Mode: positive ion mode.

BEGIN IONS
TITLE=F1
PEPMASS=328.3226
72.0828 19
98.9848 9
239.2434 17
244.1649 6
272.2566 80 C16H34NO2+ (loss of C4H8)
293.2117 7
311.1802 9
311.2234 15
311.2555 10
328.3214 100 C20H42NO2+ precursor
END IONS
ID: C20H42NO2+; most likely C20H41NO2 as [M+H]+. No structure assigned. A better scan would help confirm this. (p = 0.73). Elutes at 310 s.

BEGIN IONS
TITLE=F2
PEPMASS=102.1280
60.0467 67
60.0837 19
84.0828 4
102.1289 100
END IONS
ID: Tentative composition C6H16N+. Elutes at 424 s.

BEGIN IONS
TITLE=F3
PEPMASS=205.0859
93.0344 3
121.0245 15
122.9393 3
149.0237 100 C8H5O3+ (loss of C4H8)
149.0450 3
149.0993 4
163.9700 6
175.1221 4
END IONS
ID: Likely Monobutyl phthalate, CCCCOC(=O)c1ccccc1C(=O)O or a close isomer (C12H14O4, [M+H-H2O]+). Class: Benzene and substituted derivatives. (p = 0.82). Elutes at 440 s.
Candidates for C12H14O4 [M+H-H2O]+, with the chance of each: Monobutyl phthalate, CCCCOC(=O)c1ccccc1C(=O)O 0.39 | none of these 0.61

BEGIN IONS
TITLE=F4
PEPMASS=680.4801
439.2040 5 C26H32O4P+
495.2667 20 C30H40O4P+
551.3292 25 C34H48O4P+
607.3924 35 C38H56O4P+ (loss of C4H11N)
663.4546 100 C42H64O4P+ (loss of NH3)
680.4824 15 C42H67NO4P+ precursor
END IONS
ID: [M+NH4]+ of C42H63O4P; best candidate, uncertain: Tris(2,4-di-tert-butylphenyl)phosphate, CC(C)(C)c1ccc(OP(=O)(Oc2ccc(C(C)(C)C)cc2C(C)(C)C)Oc2ccc(C(C)(C)C)cc2C(C)(C)C)c(C(C)(C)C)c1. Class: Organic phosphoric acids and derivatives. (p = 0.59). Elutes at 463 s.
Candidates for C42H63O4P [M+NH4]+, with the chance of each: Tris(2,4-di-tert-butylphenyl)phosphate, CC(C)(C)c1ccc(OP(=O)(Oc2ccc(C(C)(C)C)cc2C(C)(C)C)Oc2ccc(C(C)(C)C)cc2C(C)(C)C)c(C(C)(C)C)c1 0.59 | tris(3,5-ditert-butylphenyl) phosphate, CC(C)(C)c1cc(OP(=O)(Oc2cc(C(C)(C)C)cc(C(C)(C)C)c2)Oc2cc(C(C)(C)C)cc(C(C)(C)C)c2)cc(C(C)(C)C)c1 0.04 | none of these 0.37

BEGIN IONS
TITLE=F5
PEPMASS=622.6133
238.2523 5 C16H32N+
256.2635 10 C16H34NO+
274.2735 3
586.5930 6 C40H76NO+ (loss of 2 H2O)
604.6031 100 C40H78NO2+ (loss of H2O)
622.6127 90 C40H80NO3+ precursor
END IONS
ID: A weak lead: Cer 40:1;O2, C40H79NO3, [M+H]+. (p = 0.58). Elutes at 491 s.

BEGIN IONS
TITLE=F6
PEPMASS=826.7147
184.0727 4
397.3667 9 C25H49O3+
646.6516 37 C43H84NO2+
664.6592 69 C43H86NO3+
685.6108 100
783.5556 2
808.6710 4
808.7032 4 C49H94NO7+ (loss of H2O)
END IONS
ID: Tentative composition C49H96NO8+. (p = 0.87). Elutes at 495 s.

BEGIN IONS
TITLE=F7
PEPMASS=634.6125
236.2367 3
238.2528 4
250.2528 40 C17H32N+
264.2681 2
268.2637 6 C17H34NO+
586.5905 3
598.5931 14 C41H76NO+ (loss of 2 H2O)
616.6024 100 C41H78NO2+ (loss of H2O)
634.6138 29 C41H80NO3+ precursor
END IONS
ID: C41H80NO3+; most likely C41H79NO3 as [M+H]+. No structure assigned. Class: Sphingolipids. (p = 0.99). Elutes at 497 s.

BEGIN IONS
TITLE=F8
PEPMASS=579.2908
301.1409 100 C16H22NaO4+
579.2936 16 C32H44NaO8+ precursor
END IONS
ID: Tentative composition C32H44NaO8+. A better scan would help confirm this. (p = 0.85). Elutes at 514 s.

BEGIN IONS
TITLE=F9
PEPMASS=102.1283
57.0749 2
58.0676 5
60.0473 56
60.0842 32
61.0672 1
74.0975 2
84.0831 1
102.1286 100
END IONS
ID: Tentative composition C6H16N+. Elutes at 526 s.

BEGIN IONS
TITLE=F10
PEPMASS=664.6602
298.3100 5 C19H40NO+
341.3027 13 C21H41O3+
496.2663 3
552.3311 4
608.3923 5
628.6370 4 C43H82NO+ (loss of 2 H2O)
629.5497 6
646.6487 81 C43H84NO2+ (loss of H2O)
647.5580 3
664.6589 100 C43H86NO3+ precursor
END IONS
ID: A weak lead: Cer 43:1;O2, C43H85NO3, [M+H]+. (p = 0.58). Elutes at 528 s.

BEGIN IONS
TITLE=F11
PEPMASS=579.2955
301.1407 100 C16H22NaO4+
579.2904 18 C32H44NaO8+ precursor
END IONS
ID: Tentative composition C32H44NaO8+. A better scan would help confirm this. (p = 0.73). Elutes at 542 s.

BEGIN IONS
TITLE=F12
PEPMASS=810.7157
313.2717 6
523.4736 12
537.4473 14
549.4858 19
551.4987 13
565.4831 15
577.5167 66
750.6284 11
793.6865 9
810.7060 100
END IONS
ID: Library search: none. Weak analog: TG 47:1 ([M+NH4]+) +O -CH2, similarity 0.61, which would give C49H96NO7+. Formula: undetermined. Elutes at 543 s.

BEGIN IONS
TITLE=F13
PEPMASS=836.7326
537.4507 34 C33H61O5+
549.4856 25 C35H65O4+
563.4646 17 C35H63O5+
565.4813 12 C35H65O5+
575.5023 10 C37H67O4+
577.5182 51 C37H69O4+
591.4975 20 C37H67O5+
801.6979 17 C51H93O6+ (loss of H2O + NH3)
819.7068 8 C51H95O7+ (loss of NH3)
836.7321 100 C51H98NO7+ precursor
END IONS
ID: C51H98NO7+; most likely C51H94O7 as [M+NH4]+. No structure assigned. Class: Glycerolipids. (p = 0.94). Elutes at 548 s.

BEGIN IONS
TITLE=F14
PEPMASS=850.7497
549.4870 16 C35H65O4+
551.4654 32 C34H63O5+
563.4957 16
577.5031 21 C33H69O7+
579.4974 11 C36H67O5+
591.5081 16
603.5344 6 C39H71O4+
605.5104 10 C38H69O5+
815.7048 6
850.7474 100 C52H100NO7+ precursor
END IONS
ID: Tentative composition C52H100NO7+. Class: Glycerolipids. (p = 0.86). Elutes at 556 s.

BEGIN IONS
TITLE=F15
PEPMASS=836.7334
537.4496 33 C33H61O5+
549.4865 17 C35H65O4+
551.5002 4 C35H67O4+
563.4675 29 C35H63O5+
565.4811 12 C35H65O5+
577.5172 38 C37H69O4+
591.4969 6 C37H67O5+
605.5414 4 C38H71NO4+•
819.7025 7 C51H95O7+ (loss of NH3)
836.7296 100 C51H98NO7+ precursor
END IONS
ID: C51H98NO7+; most likely C51H94O7 as [M+NH4]+. No structure assigned. Class: Glycerolipids. (p = 0.95). Elutes at 559 s.

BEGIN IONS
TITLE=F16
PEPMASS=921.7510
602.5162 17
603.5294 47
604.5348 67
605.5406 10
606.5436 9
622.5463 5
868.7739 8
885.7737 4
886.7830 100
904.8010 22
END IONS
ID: Ion formula C57H102NaO7+; adduct and structure open. Another ion of the same compound would help confirm this. Elutes at 569 s.

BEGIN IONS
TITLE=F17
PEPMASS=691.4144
301.1396 28 C16H22NaO4+
413.2652 100 C24H38NaO4+
691.4160 32 C40H60NaO8+ precursor
END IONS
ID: Tentative composition C40H60NaO8+. A better scan would help confirm this. (p = 0.81). Elutes at 708 s.

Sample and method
Sample origin: Homo sapiens
Strain: HuH-7 Lok
Treatment: oleic acid 200 uM
Genotype: non-targeting shRNA control
Method: positive mode QTOF lipidomics
Medium: delipidated serum DMEM
Material: cultured hepatoma cells
Time: 24 h
Project: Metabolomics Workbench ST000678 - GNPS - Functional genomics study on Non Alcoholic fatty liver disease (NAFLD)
